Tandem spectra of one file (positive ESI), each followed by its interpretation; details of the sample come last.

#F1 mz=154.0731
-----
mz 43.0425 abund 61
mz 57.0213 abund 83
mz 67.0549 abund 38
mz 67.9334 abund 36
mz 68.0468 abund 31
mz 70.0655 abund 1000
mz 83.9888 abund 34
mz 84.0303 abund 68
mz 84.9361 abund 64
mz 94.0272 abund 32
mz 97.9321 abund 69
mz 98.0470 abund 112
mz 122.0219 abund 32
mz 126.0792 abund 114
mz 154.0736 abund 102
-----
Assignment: Ion formula probably C5H8N5O+. A better scan would help confirm this. (p = 0.81).

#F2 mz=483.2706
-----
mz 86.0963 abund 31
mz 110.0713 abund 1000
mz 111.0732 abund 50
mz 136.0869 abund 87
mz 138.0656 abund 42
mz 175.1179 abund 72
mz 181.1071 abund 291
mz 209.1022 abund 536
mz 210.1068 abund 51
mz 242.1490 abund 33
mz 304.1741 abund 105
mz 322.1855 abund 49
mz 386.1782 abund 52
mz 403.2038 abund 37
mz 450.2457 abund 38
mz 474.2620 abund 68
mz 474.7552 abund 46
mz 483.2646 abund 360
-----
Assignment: Likely formula C20H34N8O6 ([M+H]+, ion C20H35N8O6+). Class: Polypeptides. (p = 0.76).
Fragment ions: 483.2646 precursor; 386.1782 C14H24N7O6+ (loss of C6H11N); 322.1855 C15H24N5O3+; 175.1179 C6H15N4O2+; 138.0656 C6H8N3O+; 136.0869 C7H10N3+; 110.0713 C5H8N3+

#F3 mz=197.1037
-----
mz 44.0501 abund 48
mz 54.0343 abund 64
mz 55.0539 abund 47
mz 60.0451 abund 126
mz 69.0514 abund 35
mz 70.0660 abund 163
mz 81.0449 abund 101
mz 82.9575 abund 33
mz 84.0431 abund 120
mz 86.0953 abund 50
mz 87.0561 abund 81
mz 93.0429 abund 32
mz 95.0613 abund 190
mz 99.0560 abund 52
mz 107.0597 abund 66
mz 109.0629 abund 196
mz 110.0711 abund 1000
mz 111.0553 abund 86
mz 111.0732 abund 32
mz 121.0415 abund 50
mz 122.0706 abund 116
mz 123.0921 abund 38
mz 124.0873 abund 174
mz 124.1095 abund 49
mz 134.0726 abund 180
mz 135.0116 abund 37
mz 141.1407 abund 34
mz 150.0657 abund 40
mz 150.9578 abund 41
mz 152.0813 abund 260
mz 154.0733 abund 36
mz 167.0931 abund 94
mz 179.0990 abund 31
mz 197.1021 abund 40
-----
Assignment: Neutral losses: CH3NO to 152.0813, C2H5NO2 to 122.0706. Small ions: 111.0553 C5H7N2O+, 107.0597 C6H7N2+, 99.0560 C4H7N2O+, 95.0613 C5H7N2+, 87.0561 C3H7N2O+, 86.0953 C5H12N+, 81.0449 C4H5N2+, 70.0660 C4H8N+, 60.0451 C2H6NO+, 54.0343 C3H4N+. Ranked ion formulas (unconfirmed): C8H13N4O2+ 0.22.

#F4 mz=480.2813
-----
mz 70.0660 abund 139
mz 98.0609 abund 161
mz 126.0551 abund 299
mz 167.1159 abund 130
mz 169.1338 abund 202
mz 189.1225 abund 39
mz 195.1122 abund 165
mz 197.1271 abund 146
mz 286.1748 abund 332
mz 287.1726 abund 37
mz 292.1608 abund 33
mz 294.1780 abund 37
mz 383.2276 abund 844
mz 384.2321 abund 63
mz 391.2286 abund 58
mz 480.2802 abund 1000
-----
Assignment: Likely formula C23H37N5O6 ([M+H]+, ion C23H38N5O6+). (p = 0.87).
Ranked candidates for C23H37N5O6 [M+H]+: CC(NC(=O)C(NC(=O)C1CCCN1C(=O)C1CCCN1C(=O)C1CCCN1)C(C)C)C(=O)O (in silico) (0.16); something else (0.84)
Fragment ions: 480.2802 precursor; 383.2276 C18H31N4O5+ (loss of C5H7NO); 286.1748 C13H24N3O4+; 197.1271 C10H17N2O2+; 195.1122 C10H15N2O2+; 189.1225 C8H17N2O3+; 169.1338 C9H17N2O+; 167.1159 C7H13N5+•; 126.0551 C6H8NO2+; 98.0609 C5H8NO+; 70.0660 C4H8N+

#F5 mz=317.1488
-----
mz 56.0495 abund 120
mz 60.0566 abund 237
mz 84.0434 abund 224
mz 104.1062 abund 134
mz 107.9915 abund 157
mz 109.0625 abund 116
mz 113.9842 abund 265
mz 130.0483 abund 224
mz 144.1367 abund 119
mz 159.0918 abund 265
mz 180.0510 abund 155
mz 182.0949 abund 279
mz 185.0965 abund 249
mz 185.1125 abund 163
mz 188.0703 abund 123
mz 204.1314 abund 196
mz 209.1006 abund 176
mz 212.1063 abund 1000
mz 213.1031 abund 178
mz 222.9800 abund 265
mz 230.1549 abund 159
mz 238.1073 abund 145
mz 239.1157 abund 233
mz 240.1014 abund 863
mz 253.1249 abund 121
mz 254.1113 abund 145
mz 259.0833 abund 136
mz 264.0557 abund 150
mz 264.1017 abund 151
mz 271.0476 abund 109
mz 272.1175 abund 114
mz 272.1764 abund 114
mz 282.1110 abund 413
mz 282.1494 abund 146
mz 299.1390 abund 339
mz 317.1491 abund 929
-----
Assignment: Ion formula probably C17H21N2O4+. (p = 0.80).
Fragment ions: 317.1491 precursor; 299.1390 C17H19N2O3+ (loss of H2O); 282.1110 C17H16NO3+ (loss of H2O + NH3); 264.1017 C17H14NO2+ (loss of 2 H2O + NH3); 259.0833 C14H13NO4+•; 240.1014 C15H14NO2+ (loss of C2H7NO2); 239.1157 C15H15N2O+ (loss of C2H6O3); 238.1073 C12H16NO4+ (loss of C5H5N); 230.1549 C15H20NO+ (loss of C2HNO3); 213.1031 C13H13N2O+; 212.1063 C14H14NO+; 188.0703 C11H10NO2+; 185.0965 C13H13O+; 182.0949 C13H12N+; 159.0918 C10H11N2+; 130.0483 C5H8NO3+; 104.1062 C5H14NO+; 84.0434 C4H6NO+; 56.0495 C3H6N+

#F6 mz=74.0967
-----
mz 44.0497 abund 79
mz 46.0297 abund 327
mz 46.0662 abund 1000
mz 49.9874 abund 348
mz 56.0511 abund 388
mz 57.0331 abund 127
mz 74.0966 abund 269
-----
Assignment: Ion formula probably C4H12N+. This spectrum alone may not be enough to confirm it.

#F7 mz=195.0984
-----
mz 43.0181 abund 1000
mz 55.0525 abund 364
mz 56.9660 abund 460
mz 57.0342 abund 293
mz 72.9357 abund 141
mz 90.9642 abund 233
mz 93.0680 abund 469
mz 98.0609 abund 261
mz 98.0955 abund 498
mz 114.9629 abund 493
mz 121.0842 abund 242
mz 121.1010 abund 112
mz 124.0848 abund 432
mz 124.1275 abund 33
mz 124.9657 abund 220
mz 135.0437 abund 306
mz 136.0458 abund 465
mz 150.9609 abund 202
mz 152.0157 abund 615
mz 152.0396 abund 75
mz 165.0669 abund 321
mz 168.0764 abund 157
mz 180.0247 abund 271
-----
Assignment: Small ions: 57.0342 C3H5O+, 43.0181 C2H3O+.

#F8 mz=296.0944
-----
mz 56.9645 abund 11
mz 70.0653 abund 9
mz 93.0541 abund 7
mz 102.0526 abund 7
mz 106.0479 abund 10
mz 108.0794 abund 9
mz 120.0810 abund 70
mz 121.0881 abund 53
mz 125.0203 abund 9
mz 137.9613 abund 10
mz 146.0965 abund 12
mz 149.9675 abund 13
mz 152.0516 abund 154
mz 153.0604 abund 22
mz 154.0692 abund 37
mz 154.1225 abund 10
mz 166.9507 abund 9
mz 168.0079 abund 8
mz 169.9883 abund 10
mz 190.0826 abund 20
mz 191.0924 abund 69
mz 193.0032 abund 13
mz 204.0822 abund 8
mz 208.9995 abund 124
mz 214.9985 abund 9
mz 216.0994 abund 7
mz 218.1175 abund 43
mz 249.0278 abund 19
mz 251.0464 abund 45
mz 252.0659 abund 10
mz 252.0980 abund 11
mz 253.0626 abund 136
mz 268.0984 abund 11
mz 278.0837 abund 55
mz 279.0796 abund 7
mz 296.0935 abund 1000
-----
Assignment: Neutral losses: H2O to 278.0837. Small ions: 146.0965 C10H12N+, 120.0810 C8H10N+, 70.0653 C4H8N+.

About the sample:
Source: Homo sapiens
Mass spectrometer: 6545 Q-TOF LC/MS
Study: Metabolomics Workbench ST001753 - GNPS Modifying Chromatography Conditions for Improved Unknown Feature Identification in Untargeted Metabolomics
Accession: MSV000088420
